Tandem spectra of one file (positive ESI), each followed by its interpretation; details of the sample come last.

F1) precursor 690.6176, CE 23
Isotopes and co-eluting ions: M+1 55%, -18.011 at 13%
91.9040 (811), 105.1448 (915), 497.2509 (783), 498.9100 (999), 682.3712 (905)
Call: Tentative composition C47H80NO2+. This scan alone may not settle the call. Some main peaks are unassigned, so the spectrum may be mixed. Retention time: 11.8 min.

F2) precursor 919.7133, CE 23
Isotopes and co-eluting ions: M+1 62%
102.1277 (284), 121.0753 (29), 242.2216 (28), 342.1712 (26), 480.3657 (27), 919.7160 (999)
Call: Tentative composition C57H100KO6+. Another ion of the same compound would help confirm this. Retention time: 11.8 min.

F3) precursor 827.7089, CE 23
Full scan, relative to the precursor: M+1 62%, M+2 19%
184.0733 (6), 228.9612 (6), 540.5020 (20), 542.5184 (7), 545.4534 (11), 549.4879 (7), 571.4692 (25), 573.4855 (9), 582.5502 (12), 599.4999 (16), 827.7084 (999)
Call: Ion C51H96NaO6+, likely [M+Na]+ of C51H96O6; structure open. Class: Glycerolipids. This scan alone may not settle the call. (p = 0.76). Retention time: 11.8 min.
Peak formulas, by exact mass: 184.0733 = C9H12O4+• | 545.4534 = C33H62NaO4+ | 549.4879 = C35H65O4+ | 571.4692 = C35H64NaO4+ | 573.4855 = C35H66NaO4+ | 599.4999 = C37H68NaO4+ | 827.7084 = precursor

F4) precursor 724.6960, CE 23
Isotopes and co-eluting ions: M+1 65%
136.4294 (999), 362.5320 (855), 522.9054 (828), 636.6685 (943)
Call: Tentative composition C49H90NO2+. This scan alone may not settle the call. Some main peaks are unassigned, so the spectrum may be mixed. Retention time: 11.8 min.

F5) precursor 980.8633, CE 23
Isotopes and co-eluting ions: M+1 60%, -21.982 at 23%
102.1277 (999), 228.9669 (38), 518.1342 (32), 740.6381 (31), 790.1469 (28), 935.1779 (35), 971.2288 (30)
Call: Tentative composition C63H114NO6+. (p = 0.82). Retention time: 11.9 min.

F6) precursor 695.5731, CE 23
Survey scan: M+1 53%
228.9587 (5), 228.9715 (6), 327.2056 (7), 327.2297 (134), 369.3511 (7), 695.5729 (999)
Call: Probably CE 20:4, C47H76O2, as [M+Na]+. Another ion of the same compound would help confirm this. (p = 0.76). Retention time: 11.9 min.
Peak formulas, by exact mass: 327.2297 = C20H32NaO2+ | 369.3511 = C27H45+ | 695.5729 = precursor

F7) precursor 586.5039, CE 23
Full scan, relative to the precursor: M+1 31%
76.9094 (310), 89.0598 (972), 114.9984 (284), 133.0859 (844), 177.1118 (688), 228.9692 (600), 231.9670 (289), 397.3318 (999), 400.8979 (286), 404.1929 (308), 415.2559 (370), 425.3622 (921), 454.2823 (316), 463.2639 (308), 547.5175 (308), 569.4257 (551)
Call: Tentative composition C34H68NO6+. Retention time: 11.8 min.
Peak formulas, by exact mass: 397.3318 = C24H45O4+ | 425.3622 = C26H49O4+

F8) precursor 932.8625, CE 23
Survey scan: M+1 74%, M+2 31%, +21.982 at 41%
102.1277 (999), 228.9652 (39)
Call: Tentative composition C59H114NO6+. (p = 0.82). Retention time: 11.8 min.

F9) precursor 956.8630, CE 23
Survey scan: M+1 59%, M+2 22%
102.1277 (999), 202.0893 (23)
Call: Tentative composition C61H114NO6+. Class: Glycerolipids. (p = 0.82). Retention time: 11.8 min.

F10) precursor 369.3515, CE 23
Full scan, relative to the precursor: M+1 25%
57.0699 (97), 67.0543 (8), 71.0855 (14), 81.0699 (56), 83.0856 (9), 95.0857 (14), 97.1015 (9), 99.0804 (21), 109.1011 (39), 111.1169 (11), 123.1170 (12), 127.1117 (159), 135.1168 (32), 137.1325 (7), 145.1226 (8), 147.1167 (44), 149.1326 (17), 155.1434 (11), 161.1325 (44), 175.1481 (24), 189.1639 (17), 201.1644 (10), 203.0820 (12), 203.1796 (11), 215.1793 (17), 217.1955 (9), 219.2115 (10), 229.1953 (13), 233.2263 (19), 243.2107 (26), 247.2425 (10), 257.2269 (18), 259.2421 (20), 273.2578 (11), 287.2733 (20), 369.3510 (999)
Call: Composition C27H45+; not identified further. (p = 1.00). Retention time: 11.8 min.
Peak formulas, by exact mass: 57.0699 = C4H9+ | 67.0543 = C5H7+ | 71.0855 = C5H11+ | 81.0699 = C6H9+ | 83.0856 = C6H11+ | 95.0857 = C7H11+ | 97.1015 = C7H13+ | 109.1011 = C8H13+ | 111.1169 = C8H15+ | 123.1170 = C9H15+ | 135.1168 = C10H15+ | 137.1325 = C10H17+ | 147.1167 = C11H15+ | 149.1326 = C11H17+ | 161.1325 = C12H17+ | 175.1481 = C13H19+ | 189.1639 = C14H21+ | 201.1644 = C15H21+ | 203.1796 = C15H23+ | 215.1793 = C16H23+ | 217.1955 = C16H25+ | 219.2115 = C16H27+ | 229.1953 = C17H25+ | 233.2263 = C17H29+ | 243.2107 = C18H27+ | 247.2425 = C18H31+ | 257.2269 = C19H29+ | 259.2421 = C19H31+ | 273.2578 = C20H33+ | 287.2733 = C21H35+ | 369.3510 = precursor

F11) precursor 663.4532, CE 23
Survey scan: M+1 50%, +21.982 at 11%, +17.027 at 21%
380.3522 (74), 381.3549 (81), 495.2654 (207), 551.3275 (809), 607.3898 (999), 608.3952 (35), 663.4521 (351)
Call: Likely Tris(2,4-di-tert-butylphenyl)phosphate, CC(C)(C)c1ccc(OP(=O)(Oc2ccc(C(C)(C)C)cc2C(C)(C)C)Oc2ccc(C(C)(C)C)cc2C(C)(C)C)c(C(C)(C)C)c1 (C42H63O4P, [M+H]+). Class: Organic phosphoric acids and derivatives. (p = 0.78). Retention time: 11.8 min.
Chance of each structure for C42H63O4P [M+H]+: 0.78 Tris(2,4-di-tert-butylphenyl)phosphate, CC(C)(C)c1ccc(OP(=O)(Oc2ccc(C(C)(C)C)cc2C(C)(C)C)Oc2ccc(C(C)(C)C)cc2C(C)(C)C)c(C(C)(C)C)c1 | 0.22 none of these
Peak formulas, by exact mass: 495.2654 = C30H40O4P+ | 551.3275 = C34H48O4P+ | 607.3898 = C38H56O4P+ | 663.4521 = precursor

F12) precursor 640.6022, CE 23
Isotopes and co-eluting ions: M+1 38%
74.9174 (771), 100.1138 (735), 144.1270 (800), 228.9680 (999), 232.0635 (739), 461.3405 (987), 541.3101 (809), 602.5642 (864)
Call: Tentative composition C43H78NO2+. This scan alone may not settle the call. Some main peaks are unassigned, so the spectrum may be mixed. Retention time: 11.8 min.

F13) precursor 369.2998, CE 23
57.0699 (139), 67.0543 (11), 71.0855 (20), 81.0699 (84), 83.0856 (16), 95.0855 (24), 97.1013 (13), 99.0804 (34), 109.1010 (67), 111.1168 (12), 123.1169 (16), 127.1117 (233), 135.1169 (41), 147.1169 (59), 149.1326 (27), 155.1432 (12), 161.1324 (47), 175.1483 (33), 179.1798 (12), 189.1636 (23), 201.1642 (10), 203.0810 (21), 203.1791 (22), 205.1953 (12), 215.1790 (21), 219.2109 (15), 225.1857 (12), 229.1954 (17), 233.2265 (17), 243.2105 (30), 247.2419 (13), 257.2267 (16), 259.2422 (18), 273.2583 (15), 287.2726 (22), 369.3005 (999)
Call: Tentative composition C22H41O4+. Possibly formed in the source. (p = 0.87) The spectrum may be mixed. Retention time: 11.8 min.
Peak formulas, by exact mass: 57.0699 = C4H9+ | 67.0543 = C5H7+ | 71.0855 = C5H11+ | 81.0699 = C6H9+ | 83.0856 = C6H11+ | 95.0855 = C7H11+ | 97.1013 = C7H13+ | 99.0804 = C6H11O+ | 109.1010 = C8H13+ | 111.1168 = C8H15+ | 123.1169 = C9H15+ | 127.1117 = C8H15O+ | 135.1169 = C10H15+ | 147.1169 = C11H15+ | 149.1326 = C11H17+ | 155.1432 = C10H19O+ | 161.1324 = C12H17+ | 175.1483 = C13H19+ | 179.1798 = C13H23+ | 189.1636 = C14H21+ | 201.1642 = C15H21+ | 205.1953 = C15H25+ | 219.2109 = C16H27+ | 225.1857 = C14H25O2+ | 233.2265 = C17H29+ | 247.2419 = C18H31+ | 257.2267 = C19H29+ | 259.2422 = C19H31+ | 273.2583 = C20H33+ | 287.2726 = C21H35+ | 369.3005 = precursor

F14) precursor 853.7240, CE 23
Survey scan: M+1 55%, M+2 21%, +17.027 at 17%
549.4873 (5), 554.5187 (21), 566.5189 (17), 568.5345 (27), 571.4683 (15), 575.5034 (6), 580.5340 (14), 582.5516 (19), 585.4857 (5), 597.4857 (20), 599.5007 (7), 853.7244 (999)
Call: Composition C53H98NaO6+; not identified further. Another ion of the same compound would help confirm this. Retention time: 11.8 min.

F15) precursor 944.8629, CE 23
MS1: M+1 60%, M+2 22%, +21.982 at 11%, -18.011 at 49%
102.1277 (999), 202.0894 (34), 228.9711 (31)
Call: Tentative composition C60H114NO6+. This scan alone may not settle the call. (p = 0.84). Retention time: 11.8 min.

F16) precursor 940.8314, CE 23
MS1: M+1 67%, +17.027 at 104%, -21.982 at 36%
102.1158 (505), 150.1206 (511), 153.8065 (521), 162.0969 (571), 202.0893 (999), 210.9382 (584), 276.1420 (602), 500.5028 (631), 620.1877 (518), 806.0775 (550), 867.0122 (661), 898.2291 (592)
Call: Tentative composition C60H110NO6+. Retention time: 11.8 min.

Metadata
Organism: Homo sapiens
Acquired on: Thermo Orbitrap Exploris 240
Preparation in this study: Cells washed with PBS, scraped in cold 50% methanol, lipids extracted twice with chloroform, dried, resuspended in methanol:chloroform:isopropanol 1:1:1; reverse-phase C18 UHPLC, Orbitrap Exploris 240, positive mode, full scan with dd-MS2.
Time: 48 hours post infection
Material: cultured fibroblast cells
Strain: HFF-hTERT fibroblasts
Treatment: mock infection
Data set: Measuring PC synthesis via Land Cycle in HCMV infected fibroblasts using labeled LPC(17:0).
